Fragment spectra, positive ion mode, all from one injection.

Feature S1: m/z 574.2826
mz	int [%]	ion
70.066	100	C4H8N+
86.097	36	C5H12N+
331.163	29
129.103	28	C6H13N2O+
226.119	24	C10H16N3O3+
72.081	20	C4H10N+
115.087	18	C5H11N2O+
84.081	14	C5H10N+
110.071	6	C5H8N3+
84.045	6	C4H6NO+
Result: Likely formula C23H39N7O10 ([M+H]+, ion C23H40N7O10+). Likely class: Polypeptides. Confidence 0.81. Retention 160 s.

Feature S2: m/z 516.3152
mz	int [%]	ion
86.097	100	C5H12N+
516.315	67	C22H42N7O7+ (precursor)
417.247	35	C17H33N6O6+ (loss of C5H9NO)
70.066	29	C4H8N+
257.161	14	C11H21N4O3+
175.119	13	C6H15N4O2+
72.081	13	C4H10N+
115.087	10	C5H11N2O+
225.124	9	C11H17N2O3+
253.166	9
Result: Likely formula C22H41N7O7 ([M+H]+, ion C22H42N7O7+). Confidence 0.84. Retention 161 s.

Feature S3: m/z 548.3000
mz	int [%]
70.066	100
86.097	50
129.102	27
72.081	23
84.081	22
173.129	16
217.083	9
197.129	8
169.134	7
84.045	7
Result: Small ions: 173.129 C8H17N2O2+, 169.134 C9H17N2O+, 129.102 C6H13N2O+, 86.097 C5H12N+, 84.081 C5H10N+, 84.045 C4H6NO+, 72.081 C4H10N+, 70.066 C4H8N+. Commonly read as 86.097 (leucine or isoleucine immonium), 84.081 (lysine or pipecolate immonium), 70.066 (proline immonium), though other structures fit. Retention 163 s.

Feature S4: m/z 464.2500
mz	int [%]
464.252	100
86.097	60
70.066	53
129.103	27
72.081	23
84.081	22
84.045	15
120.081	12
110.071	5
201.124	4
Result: Small ions: 129.103 C6H13N2O+, 120.081 C8H10N+, 110.071 C5H8N3+, 86.097 C5H12N+, 84.081 C5H10N+, 84.045 C4H6NO+, 72.081 C4H10N+, 70.066 C4H8N+. Commonly read as 120.081 (phenylalanine immonium), 86.097 (leucine or isoleucine immonium), 84.081 (lysine or pipecolate immonium), though other structures fit. Ranked ion formulas (unconfirmed): C22H34N5O6+, score 0.13. Retention 163 s.

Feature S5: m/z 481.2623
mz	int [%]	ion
481.263	100	C21H38N4NaO7+ (precursor)
70.066	47	C4H8N+
86.097	34	C5H12N+
72.081	22	C4H10N+
129.102	17	C6H13N2O+
84.081	17	C5H10N+
84.045	15	C4H6NO+
120.081	10	C8H10N+
102.055	5	C4H8NO2+
110.071	4	C5H8N3+
Result: Best ion formula, uncertain: C21H38N4NaO7+. Another ion of the same compound would help confirm this. Confidence 0.63. Retention 163 s.

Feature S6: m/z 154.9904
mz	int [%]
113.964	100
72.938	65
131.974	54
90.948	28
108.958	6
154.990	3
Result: Reads as inorganic or metal-containing ion. Confidence 0.80. Retention 164 s.

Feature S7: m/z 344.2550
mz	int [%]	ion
86.097	100	C5H12N+
185.165	56	C10H21N2O+ (loss of C7H13NO3)
70.066	54	C4H8N+
72.081	52	C4H10N+
120.081	24	C8H10N+
213.161	14	C11H21N2O2+ (loss of C6H13NO2)
84.081	9	C5H10N+
129.102	8	C6H13N2O+
173.129	4
184.154	3
Result: Tentatively Val-Leu-Ile, CCC(C)C(NC(=O)C(CC(C)C)NC(=O)C(N)C(C)C)C(=O)O or a related isomer (C17H33N3O4, [M+H]+). Likely class: Polypeptides. Confidence 0.51. Retention 165 s.
Candidates for C17H33N3O4 [M+H]+, with the chance of each: Val-Ile-Ile, CCC(C)C(NC(=O)C(NC(=O)C(N)C(C)C)C(C)CC)C(=O)O 0.06; Val-Ile-Leu, CCC(C)C(NC(=O)C(N)C(C)C)C(=O)NC(CC(C)C)C(=O)O 0.04; Val-Leu-Ile, CCC(C)C(NC(=O)C(CC(C)C)NC(=O)C(N)C(C)C)C(=O)O 0.03; not listed 0.87

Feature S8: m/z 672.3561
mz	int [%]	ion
70.066	100	C4H8N+
226.118	58
86.097	54	C5H12N+
155.082	54	C7H11N2O2+
129.103	20	C6H13N2O+
444.244	14
84.081	13	C5H10N+
72.081	12	C4H10N+
339.203	11
84.045	9	C4H6NO+
Result: Best ion formula, uncertain: C29H50N7O11+. Confidence 0.62. Retention 165 s.

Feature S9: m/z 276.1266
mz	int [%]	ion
276.127	100	C12H22NO4S+ (precursor)
212.111	59	C11H18NOS+ (loss of CH2O2 + H2O)
132.012	42	C4H6NO2S+ (loss of C8H16O2)
230.121	37	C11H20NO2S+ (loss of CH2O2)
154.123	36	C9H16NO+ (loss of C3H6O3S)
97.011	32	C5H5S+ (loss of C7H17NO4)
258.116	27	C12H20NO3S+ (loss of H2O)
109.101	23	C8H13+ (loss of C4H9NO4S)
86.006	21	C3H4NS+ (loss of C9H18O4)
93.070	21	C7H9+ (loss of C5H13NO4S)
Result: Tentatively 2-(7-carboxyheptyl)-1,3-thiazolidine-4-carboxylic acid, O=C(O)CCCCCCCC1NC(C(=O)O)CS1 (C12H21NO4S, [M+H]+). Confidence 0.68. Retention 168 s.
Candidates for C12H21NO4S [M+H]+, with the chance of each: 2-(7-carboxyheptyl)-1,3-thiazolidine-4-carboxylic acid, O=C(O)CCCCCCCC1NC(C(=O)O)CS1 0.68; not listed 0.32

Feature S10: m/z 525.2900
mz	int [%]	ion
70.066	100	C4H8N+
86.097	93	C5H12N+
525.287	49	C25H41N4O8+ (precursor)
84.081	36	C5H10N+
72.081	36	C4H10N+
129.102	28	C6H13N2O+
120.081	19	C8H10N+
84.045	18	C4H6NO+
110.071	9	C5H8N3+
136.077	9	C8H10NO+
Result: Best ion formula, uncertain: C25H41N4O8+. Another ion of the same compound would help confirm this. Confidence 0.76. Retention 172 s.

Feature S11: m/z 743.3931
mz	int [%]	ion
70.066	100	C4H8N+
226.120	77	C10H16N3O3+
155.082	62	C7H11N2O2+
86.097	40	C5H12N+
84.081	16	C5H10N+
515.285	12
84.044	8	C4H6NO+
129.102	8	C6H13N2O+
128.056	7
651.787	7
Result: Likely formula C32H54N8O12 ([M+H]+, ion C32H55N8O12+). This scan alone may not settle the call. Confidence 0.86. Retention 175 s.

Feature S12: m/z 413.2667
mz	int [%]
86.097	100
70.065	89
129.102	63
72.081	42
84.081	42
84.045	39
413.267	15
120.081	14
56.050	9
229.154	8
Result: Small ions: 129.102 C6H13N2O+, 120.081 C8H10N+, 86.097 C5H12N+, 84.081 C5H10N+, 84.045 C4H6NO+, 72.081 C4H10N+, 70.065 C4H8N+, 56.050 C3H6N+. Commonly read as 86.097 (leucine or isoleucine immonium), 84.081 (lysine or pipecolate immonium), 84.045 (glutamate or glutamine fragment), though other structures fit. Ranked ion formulas (unconfirmed): C22H33N6O2+, score 0.11. Retention 176 s.

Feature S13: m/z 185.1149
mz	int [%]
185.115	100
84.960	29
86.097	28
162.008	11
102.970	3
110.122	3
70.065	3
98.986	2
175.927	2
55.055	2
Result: No confident match or formula. Retention 177 s.

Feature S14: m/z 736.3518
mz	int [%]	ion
72.081	100	C4H10N+
70.066	89	C4H8N+
329.147	58	C13H21N4O6+
86.097	45	C5H12N+
84.081	16	C5H10N+
214.119	16	C9H16N3O3+
129.102	15	C6H13N2O+
84.045	14	C4H6NO+
442.229	12
110.072	11	C5H8N3+
Result: Best ion formula, uncertain: C33H50N7O12+. Confidence 0.72. Retention 178 s.
Candidates for C33H49N7O12 [M+H]+, with the chance of each: CCC(C)C(NC(=O)C(CC(=O)O)NC(=O)C(CC(N)=O)NC(=O)C(N)C(C)C)C(=O)NC(Cc1ccccc1)C(=O)NC(CCC(=O)O)C(=O)O (in silico) 0.10; not listed 0.90

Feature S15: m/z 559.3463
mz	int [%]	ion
86.097	100	C5H12N+
70.066	52	C4H8N+
129.103	30	C6H13N2O+
84.081	21	C5H10N+
72.081	18	C4H10N+
297.158	13
84.045	11	C4H6NO+
173.129	11	C8H17N2O2+
269.161	10	C12H21N4O3+
171.113	7	C8H15N2O2+
Result: Likely formula C25H46N6O8 ([M+H]+, ion C25H47N6O8+). This scan alone may not settle the call. Confidence 0.83. Retention 183 s.

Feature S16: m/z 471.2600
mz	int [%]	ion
70.066	100	C4H8N+
86.097	92	C5H12N+
129.103	46	C6H13N2O+
84.081	34	C5H10N+
72.081	31	C4H10N+
212.104	24	C9H14N3O3+
110.072	21	C5H8N3+
84.045	17	C4H6NO+
88.039	9	C3H6NO2+
120.081	7	C8H10N+
Result: Best ion formula, uncertain: C23H36N4NaO5+. Another ion of the same compound would help confirm this. Confidence 0.55. Retention 183 s.

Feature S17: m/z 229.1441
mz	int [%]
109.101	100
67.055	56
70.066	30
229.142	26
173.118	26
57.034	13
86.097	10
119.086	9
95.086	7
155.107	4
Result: Small ions: 173.118 C9H17O3+, 109.101 C8H13+, 95.086 C7H11+, 86.097 C5H12N+, 70.066 C4H8N+, 67.055 C5H7+, 57.034 C3H5O+. Commonly read as 70.066 (proline immonium), though other structures fit. Retention 185 s.

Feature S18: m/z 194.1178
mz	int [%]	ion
194.118	100	C11H16NO2+ (precursor)
135.044	67	C8H7O2+ (loss of C3H9N)
58.066	20	C3H8N+ (loss of C8H8O2)
188.925	5
107.049	2
136.048	2
170.915	1
149.013	1
Result: Tentatively (4-carboxyphenyl)methyl-trimethylazanium, C[N+](C)(C)Cc1ccc(C(=O)O)cc1 (C11H16NO2, [M]+). Confidence 0.58. Retention 187 s.
Candidates for C11H16NO2 [M]+, with the chance of each: (4-carboxyphenyl)methyl-trimethylazanium, C[N+](C)(C)Cc1ccc(C(=O)O)cc1 0.58; (3-carboxyphenyl)methyl-trimethylazanium, C[N+](C)(C)Cc1cccc(C(=O)O)c1 0.06; not listed 0.36

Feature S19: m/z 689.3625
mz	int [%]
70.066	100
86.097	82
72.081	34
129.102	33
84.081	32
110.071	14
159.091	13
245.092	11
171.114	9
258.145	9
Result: Small ions: 159.091 C10H11N2+, 129.102 C6H13N2O+, 110.071 C5H8N3+, 86.097 C5H12N+, 84.081 C5H10N+, 72.081 C4H10N+, 70.066 C4H8N+. Commonly read as 86.097 (leucine or isoleucine immonium), 84.081 (lysine or pipecolate immonium), 70.066 (proline immonium), though other structures fit. Retention 189 s.

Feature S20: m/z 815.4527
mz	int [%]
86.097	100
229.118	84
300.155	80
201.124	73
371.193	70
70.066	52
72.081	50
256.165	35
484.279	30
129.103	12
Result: Small ions: 129.103 C6H13N2O+, 86.097 C5H12N+, 72.081 C4H10N+, 70.066 C4H8N+. Commonly read as 86.097 (leucine or isoleucine immonium), 70.066 (proline immonium), though other structures fit. Retention 196 s.

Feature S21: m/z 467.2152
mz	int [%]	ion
467.216	100	C24H32N2NaO6+ (precursor)
86.097	100	C5H12N+
70.066	67	C4H8N+
72.081	50	C4H10N+
84.081	47	C5H10N+
110.072	38
129.102	32	C6H13N2O+
120.081	23	C8H10N+
126.022	13
84.044	10	C4H6NO+
Result: Tentatively JBIR-94, COc1cc(CCC(=O)NCCCCNC(=O)CCc2ccc(O)c(OC)c2)ccc1O (C24H32N2O6, [M+Na]+). Likely class: Phenols. Another ion of the same compound would help confirm this. Confidence 0.56. Retention 201 s.

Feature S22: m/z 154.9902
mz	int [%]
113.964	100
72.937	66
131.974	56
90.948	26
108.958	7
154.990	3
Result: Reads as inorganic or metal-containing ion. Confidence 0.80. Retention 202 s.

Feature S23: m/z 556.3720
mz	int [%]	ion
70.066	100	C4H8N+
229.155	82	C11H21N2O3+
86.097	60	C5H12N+
129.103	51	C6H13N2O+
84.081	46	C5H10N+
187.145	29	C9H19N2O2+
72.081	23	C4H10N+
84.045	18	C4H6NO+
215.140	16	C10H19N2O3+
110.071	14	C5H8N3+
Result: Likely formula C27H49N5O7 ([M+H]+, ion C27H50N5O7+). Confidence 0.86. Retention 207 s.

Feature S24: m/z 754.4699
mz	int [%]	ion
70.066	100	C4H8N+
86.097	65	C5H12N+
415.220	62	C18H31N4O7+
84.081	37	C5H10N+
155.082	33	C7H11N2O2+
129.102	31	C6H13N2O+
284.124	31	C12H18N3O5+
72.081	26	C4H10N+
84.045	19	C4H6NO+
199.181	18	C11H23N2O+
Result: Likely formula C36H63N7O10 ([M+H]+, ion C36H64N7O10+). Confidence 0.90. Retention 220 s.

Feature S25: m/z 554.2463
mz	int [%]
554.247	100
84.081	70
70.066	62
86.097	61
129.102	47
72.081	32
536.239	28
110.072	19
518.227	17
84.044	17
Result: Losses from the precursor: 2 H2O to 518.227. Small ions: 110.072 C5H8N3+, 86.097 C5H12N+, 84.081 C5H10N+, 84.044 C4H6NO+, 72.081 C4H10N+, 70.066 C4H8N+. Commonly read as 110.072 (histidine immonium), 86.097 (leucine or isoleucine immonium), 84.081 (lysine or pipecolate immonium), though other structures fit. Ranked ion formulas (unconfirmed): C27H37N3NaO8+, score 0.12. Retention 224 s.

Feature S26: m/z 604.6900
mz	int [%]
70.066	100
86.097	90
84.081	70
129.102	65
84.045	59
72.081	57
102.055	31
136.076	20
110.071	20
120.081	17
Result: Small ions: 129.102 C6H13N2O+, 120.081 C8H10N+, 110.071 C5H8N3+, 102.055 C4H8NO2+, 86.097 C5H12N+, 84.081 C5H10N+, 84.045 C4H6NO+, 72.081 C4H10N+, 70.066 C4H8N+. Commonly read as 120.081 (phenylalanine immonium), 110.071 (histidine immonium), 86.097 (leucine or isoleucine immonium), though other structures fit. Retention 227 s.

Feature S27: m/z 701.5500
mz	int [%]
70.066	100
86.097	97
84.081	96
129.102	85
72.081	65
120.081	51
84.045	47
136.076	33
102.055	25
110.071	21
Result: Small ions: 136.076 C8H10NO+, 129.102 C6H13N2O+, 120.081 C8H10N+, 110.071 C5H8N3+, 102.055 C4H8NO2+, 86.097 C5H12N+, 84.081 C5H10N+, 84.045 C4H6NO+, 72.081 C4H10N+, 70.066 C4H8N+. Commonly read as 136.076 (tyrosine immonium), 120.081 (phenylalanine immonium), 110.071 (histidine immonium), though other structures fit. Retention 230 s.

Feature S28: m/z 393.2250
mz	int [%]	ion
393.226	100	C20H34NaO6+ (precursor)
375.215	31	C20H32NaO5+ (loss of H2O)
376.219	3
357.205	2
Result: Tentatively 6-keto-PGF1a, CCCCCC(O)C=CC1C(O)CC(O)C1CC(=O)CCCCC(=O)O (C20H34O6, [M+Na]+). Confidence 0.65. Retention 232 s.
Candidates for C20H34O6 [M+Na]+, with the chance of each: 6-keto-PGF1a, CCCCCC(O)C=CC1C(O)CC(O)C1CC(=O)CCCCC(=O)O 0.65; TXB2, CCCCCC(O)C=CC1OC(O)CC(O)C1CC=CCCCC(=O)O 0.12; 19R-Hydroxy-PGE1, CC(O)CCCC(O)C=CC1C(O)CC(=O)C1CCCCCCC(=O)O 0.06; not listed 0.17

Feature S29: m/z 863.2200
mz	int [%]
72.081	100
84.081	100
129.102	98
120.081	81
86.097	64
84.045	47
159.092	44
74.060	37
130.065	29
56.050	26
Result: Small ions: 159.092 C10H11N2+, 130.065 C9H8N+, 129.102 C6H13N2O+, 120.081 C8H10N+, 86.097 C5H12N+, 84.081 C5H10N+, 84.045 C4H6NO+, 74.060 C3H8NO+, 72.081 C4H10N+, 56.050 C3H6N+. Commonly read as 159.092 (tryptophan immonium), 130.065 (indole methylene), 120.081 (phenylalanine immonium), though other structures fit. Retention 235 s.

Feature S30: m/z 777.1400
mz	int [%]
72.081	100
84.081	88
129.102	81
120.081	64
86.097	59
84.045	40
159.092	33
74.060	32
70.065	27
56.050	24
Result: Small ions: 159.092 C10H11N2+, 129.102 C6H13N2O+, 120.081 C8H10N+, 86.097 C5H12N+, 84.081 C5H10N+, 84.045 C4H6NO+, 74.060 C3H8NO+, 72.081 C4H10N+, 70.065 C4H8N+, 56.050 C3H6N+. Commonly read as 159.092 (tryptophan immonium), 120.081 (phenylalanine immonium), 86.097 (leucine or isoleucine immonium), though other structures fit. Retention 237 s.

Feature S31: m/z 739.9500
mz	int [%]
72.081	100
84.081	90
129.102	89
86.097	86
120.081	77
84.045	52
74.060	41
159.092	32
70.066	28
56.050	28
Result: Small ions: 159.092 C10H11N2+, 129.102 C6H13N2O+, 120.081 C8H10N+, 86.097 C5H12N+, 84.081 C5H10N+, 84.045 C4H6NO+, 74.060 C3H8NO+, 72.081 C4H10N+, 70.066 C4H8N+, 56.050 C3H6N+. Commonly read as 159.092 (tryptophan immonium), 120.081 (phenylalanine immonium), 86.097 (leucine or isoleucine immonium), though other structures fit. Retention 239 s.

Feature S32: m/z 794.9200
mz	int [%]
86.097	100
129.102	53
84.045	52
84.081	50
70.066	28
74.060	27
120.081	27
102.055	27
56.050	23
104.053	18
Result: Small ions: 129.102 C6H13N2O+, 120.081 C8H10N+, 102.055 C4H8NO2+, 86.097 C5H12N+, 84.081 C5H10N+, 84.045 C4H6NO+, 74.060 C3H8NO+, 70.066 C4H8N+, 56.050 C3H6N+. Commonly read as 120.081 (phenylalanine immonium), 86.097 (leucine or isoleucine immonium), 84.081 (lysine or pipecolate immonium), though other structures fit. Retention 246 s.

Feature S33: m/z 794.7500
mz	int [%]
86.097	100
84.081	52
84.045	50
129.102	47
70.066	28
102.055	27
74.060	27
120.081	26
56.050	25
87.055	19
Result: Small ions: 129.102 C6H13N2O+, 120.081 C8H10N+, 102.055 C4H8NO2+, 87.055 C3H7N2O+, 86.097 C5H12N+, 84.081 C5H10N+, 84.045 C4H6NO+, 74.060 C3H8NO+, 70.066 C4H8N+, 56.050 C3H6N+. Commonly read as 120.081 (phenylalanine immonium), 86.097 (leucine or isoleucine immonium), 84.081 (lysine or pipecolate immonium), though other structures fit. Retention 247 s.

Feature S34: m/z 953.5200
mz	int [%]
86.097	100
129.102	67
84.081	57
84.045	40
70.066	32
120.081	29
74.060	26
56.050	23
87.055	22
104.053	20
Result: Small ions: 129.102 C6H13N2O+, 120.081 C8H10N+, 87.055 C3H7N2O+, 86.097 C5H12N+, 84.081 C5H10N+, 84.045 C4H6NO+, 74.060 C3H8NO+, 70.066 C4H8N+, 56.050 C3H6N+. Commonly read as 120.081 (phenylalanine immonium), 86.097 (leucine or isoleucine immonium), 84.081 (lysine or pipecolate immonium), though other structures fit. Retention 249 s.

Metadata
Organism: Mus musculus
Acquired on: Q Exactive
Method: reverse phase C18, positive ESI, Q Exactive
Extract: methanol-water (1:1)
Material: jejunum
Study: ABX 3D Mouse Plates 1-16
